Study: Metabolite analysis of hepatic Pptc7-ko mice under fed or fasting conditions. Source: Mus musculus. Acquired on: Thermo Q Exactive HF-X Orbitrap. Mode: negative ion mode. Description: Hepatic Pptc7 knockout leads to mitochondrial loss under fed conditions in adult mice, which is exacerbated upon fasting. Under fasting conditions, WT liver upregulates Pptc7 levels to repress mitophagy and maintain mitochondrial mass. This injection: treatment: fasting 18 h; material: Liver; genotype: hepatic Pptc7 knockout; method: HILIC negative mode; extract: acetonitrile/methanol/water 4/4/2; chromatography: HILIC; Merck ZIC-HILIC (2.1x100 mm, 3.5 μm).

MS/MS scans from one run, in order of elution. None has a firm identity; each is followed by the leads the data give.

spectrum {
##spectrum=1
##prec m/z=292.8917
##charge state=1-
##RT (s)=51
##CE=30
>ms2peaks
274.881  999 [C5HCl2O7S-]
292.892  225 [precursor]
232.925  185 [C4H3Cl2O7-]
124.007  43
}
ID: Best ion formula, uncertain: C5H3Cl2O8S-.

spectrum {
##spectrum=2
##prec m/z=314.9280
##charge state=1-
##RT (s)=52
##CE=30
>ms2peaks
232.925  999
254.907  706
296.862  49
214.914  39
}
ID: Reads as inorganic or metal-containing ion.

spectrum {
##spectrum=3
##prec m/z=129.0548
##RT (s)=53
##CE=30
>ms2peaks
129.055  999 [precursor]
85.029  81 [C4H5O2-]
68.997  63 [C3HO2-]
92.061  59
80.922  53
}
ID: Best ion formula, uncertain: C6H9O3-.

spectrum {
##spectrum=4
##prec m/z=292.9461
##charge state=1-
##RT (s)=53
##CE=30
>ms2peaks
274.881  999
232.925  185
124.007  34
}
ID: Reads as inorganic or metal-containing ion. A better scan would help confirm this. The spectrum may be mixed.

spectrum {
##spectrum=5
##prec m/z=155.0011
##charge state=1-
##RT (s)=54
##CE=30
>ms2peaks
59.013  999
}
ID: Ranked ion formulas (unconfirmed): C3H7O5S- (score 0.60, explains 67%). The first would be C3H8O5S as [M-H]-. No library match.

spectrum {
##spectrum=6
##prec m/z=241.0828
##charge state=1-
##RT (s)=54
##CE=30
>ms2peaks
59.013  999 [C2H3O2-]
241.084  373 [precursor]
159.102  277
194.891  145
151.051  137 [C7H7N2O2-]
225.150  102
99.008  70 [C4H3O3-]
181.159  56
125.035  54 [C5H5N2O2-]
197.154  47
196.961  44
225.025  37
172.957  34
58.983  33
154.947  33
}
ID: [M-H]- of C10H14N2O5; best candidate, uncertain: Thymidine, Cc1cn(C2CC(O)C(CO)O2)c(=O)[nH]c1=O. Likely class: Pyrimidine nucleosides.
Structure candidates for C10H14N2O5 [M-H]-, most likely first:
  0.62 Thymidine, Cc1cn(C2CC(O)C(CO)O2)c(=O)[nH]c1=O
  0.03 COc1ccn(C2CC(O)C(CO)O2)c(=O)n1
  0.35 other

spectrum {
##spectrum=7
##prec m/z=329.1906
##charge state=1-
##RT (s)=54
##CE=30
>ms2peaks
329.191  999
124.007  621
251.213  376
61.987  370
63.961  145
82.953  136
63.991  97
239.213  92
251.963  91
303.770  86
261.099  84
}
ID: Ranked ion formulas (unconfirmed): C16H29N2O3S- (score 0.69, explains 63%). Under C16H29N2O3S-: main product ions: 251.213 C15H27N2O-, 239.213 C14H27N2O-, 124.007 C2H6NO3S-. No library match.

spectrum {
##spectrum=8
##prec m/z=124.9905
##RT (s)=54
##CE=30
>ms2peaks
96.959  999 [HO4S-]
124.991  804 [precursor]
}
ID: Ion C2H5O4S-, likely [M-H]- of C2H6O4S; structure open. A better scan would help confirm this.
Structure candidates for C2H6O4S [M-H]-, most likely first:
  0.34 Isethionic acid, O=S(=O)(O)CCO
  0.13 Ethyl sulfate, CCOS(=O)(=O)O
  0.53 other

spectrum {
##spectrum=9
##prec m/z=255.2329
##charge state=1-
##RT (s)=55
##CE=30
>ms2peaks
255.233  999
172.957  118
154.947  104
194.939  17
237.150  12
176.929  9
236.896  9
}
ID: Ion C16H31O2-, likely [M-H]- of C16H32O2; structure open.

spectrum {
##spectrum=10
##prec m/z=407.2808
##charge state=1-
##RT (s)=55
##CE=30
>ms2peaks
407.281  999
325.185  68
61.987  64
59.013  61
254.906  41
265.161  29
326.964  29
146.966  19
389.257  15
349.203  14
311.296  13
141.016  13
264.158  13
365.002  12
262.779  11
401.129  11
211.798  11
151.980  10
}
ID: Best ion formula, uncertain: C24H39O5-.

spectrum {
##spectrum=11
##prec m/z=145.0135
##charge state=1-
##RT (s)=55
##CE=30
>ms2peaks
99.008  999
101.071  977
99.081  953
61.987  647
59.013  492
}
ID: Best ion formula, uncertain: C5H5O5-. A better scan would help confirm this. The spectrum may be mixed.

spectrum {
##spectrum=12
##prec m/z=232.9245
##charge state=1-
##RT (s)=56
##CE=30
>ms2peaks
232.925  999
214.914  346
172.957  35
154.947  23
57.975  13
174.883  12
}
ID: Reads as inorganic or metal-containing ion.

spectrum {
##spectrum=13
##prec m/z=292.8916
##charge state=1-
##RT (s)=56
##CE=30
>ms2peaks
274.881  999 [C5HCl2O7S-]
292.892  231 [precursor]
232.925  207 [C4H3Cl2O7-]
}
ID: Best ion formula, uncertain: C5H3Cl2O8S-.

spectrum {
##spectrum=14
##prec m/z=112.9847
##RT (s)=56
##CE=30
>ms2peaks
68.995  999 [CF3-]
112.985  77 [precursor]
}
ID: Best ion formula, uncertain: C2F3O2-. This spectrum alone may not be enough to confirm it.
Structure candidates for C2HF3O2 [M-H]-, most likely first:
  0.50 Trifluoroacetic acid, O=C(O)C(F)(F)F
  0.50 other

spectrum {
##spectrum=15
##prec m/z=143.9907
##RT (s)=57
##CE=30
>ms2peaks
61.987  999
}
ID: Reads as inorganic or metal-containing ion.

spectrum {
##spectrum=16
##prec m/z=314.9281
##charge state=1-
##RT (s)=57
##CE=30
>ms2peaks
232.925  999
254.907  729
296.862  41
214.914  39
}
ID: Reads as inorganic or metal-containing ion.

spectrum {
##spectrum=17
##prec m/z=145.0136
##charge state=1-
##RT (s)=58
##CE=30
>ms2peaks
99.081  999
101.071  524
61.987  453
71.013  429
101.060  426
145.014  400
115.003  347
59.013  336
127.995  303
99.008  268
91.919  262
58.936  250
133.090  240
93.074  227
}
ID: Composition C5H5O5-; not identified further. The spectrum may be mixed.

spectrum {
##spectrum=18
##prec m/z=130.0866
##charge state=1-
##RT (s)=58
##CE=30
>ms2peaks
130.087  999 [precursor]
85.065  982 [C5H9O-]
61.987  270
65.998  116
}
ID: Best ion formula, uncertain: C6H12NO2-. A better scan would help confirm this. The spectrum may be mixed.

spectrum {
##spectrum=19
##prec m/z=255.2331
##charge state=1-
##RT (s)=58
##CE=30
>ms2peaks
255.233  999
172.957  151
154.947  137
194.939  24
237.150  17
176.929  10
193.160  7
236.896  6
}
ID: Ion C16H31O2-, likely [M-H]- of C16H32O2; structure open.

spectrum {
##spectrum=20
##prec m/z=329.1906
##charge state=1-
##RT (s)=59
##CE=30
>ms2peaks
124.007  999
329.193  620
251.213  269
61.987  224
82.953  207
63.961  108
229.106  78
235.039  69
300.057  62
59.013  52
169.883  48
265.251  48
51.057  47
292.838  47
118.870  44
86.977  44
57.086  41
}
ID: Ranked ion formulas (unconfirmed): C16H29N2O3S- (score 0.54, explains 52%). Under C16H29N2O3S-: fragments: 251.213 C15H27N2O-, 124.007 C2H6NO3S-, 59.013 C2H3O2-. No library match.

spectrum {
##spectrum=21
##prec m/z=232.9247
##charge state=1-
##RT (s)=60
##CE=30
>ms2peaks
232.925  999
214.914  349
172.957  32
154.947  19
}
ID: Reads as inorganic or metal-containing ion.

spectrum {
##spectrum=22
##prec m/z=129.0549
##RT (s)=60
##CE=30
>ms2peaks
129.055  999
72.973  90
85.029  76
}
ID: Best ion formula, uncertain: C6H9O3-. A better scan would help confirm this.

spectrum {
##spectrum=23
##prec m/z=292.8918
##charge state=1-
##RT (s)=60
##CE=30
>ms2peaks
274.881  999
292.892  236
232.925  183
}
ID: Reads as inorganic or metal-containing ion. A better scan would help confirm this.

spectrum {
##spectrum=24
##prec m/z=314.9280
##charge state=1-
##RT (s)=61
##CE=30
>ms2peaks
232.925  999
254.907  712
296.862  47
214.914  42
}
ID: Reads as inorganic or metal-containing ion.

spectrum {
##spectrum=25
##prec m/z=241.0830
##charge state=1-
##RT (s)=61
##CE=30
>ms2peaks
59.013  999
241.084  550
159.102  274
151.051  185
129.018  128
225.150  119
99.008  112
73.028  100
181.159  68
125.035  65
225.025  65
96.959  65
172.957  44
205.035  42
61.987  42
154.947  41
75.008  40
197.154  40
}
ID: Ranked ion formulas (unconfirmed): C10H13N2O5- (score 0.70, explains 54%); C8H18O6P- (score 0.19, explains 48%). The first would be C10H14N2O5 as [M-H]-. Under C10H13N2O5-: main product ions: 151.051 C7H7N2O2-, 129.018 C5H5O4-, 125.035 C5H5N2O2-, 99.008 C4H3O3-, 75.008 C2H3O3-, 73.028 C3H5O2-, 59.013 C2H3O2-. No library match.
